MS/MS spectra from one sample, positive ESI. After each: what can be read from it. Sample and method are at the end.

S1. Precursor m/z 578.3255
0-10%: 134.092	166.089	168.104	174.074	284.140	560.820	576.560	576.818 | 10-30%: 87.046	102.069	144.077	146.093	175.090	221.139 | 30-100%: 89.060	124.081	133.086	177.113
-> By mass alone: 133.086 C6H13O3+, 89.060 C4H9O2+. Commonly read as 133.086 (polyethylene glycol unit), 89.060 (polyethylene glycol unit), though other structures fit. It comes off at 5.1 min.

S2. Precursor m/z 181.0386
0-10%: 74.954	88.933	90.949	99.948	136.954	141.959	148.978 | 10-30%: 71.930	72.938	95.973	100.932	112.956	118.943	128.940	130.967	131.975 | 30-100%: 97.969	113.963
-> Likely inorganic or metal-containing ion. Confidence 0.80. It comes off at 0.2 min.

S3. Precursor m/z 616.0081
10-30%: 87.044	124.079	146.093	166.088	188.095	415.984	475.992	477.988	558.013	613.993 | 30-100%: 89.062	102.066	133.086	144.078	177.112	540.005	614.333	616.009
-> By mass alone: 133.086 C6H13O3+, 87.044 C4H7O2+. Commonly read as 133.086 (polyethylene glycol unit), though other structures fit. It comes off at 4.9 min.

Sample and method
Mass spectrometer: maXis
Sample: method: C18 positive ESI maXis; run type: standard; material: standard mix
Data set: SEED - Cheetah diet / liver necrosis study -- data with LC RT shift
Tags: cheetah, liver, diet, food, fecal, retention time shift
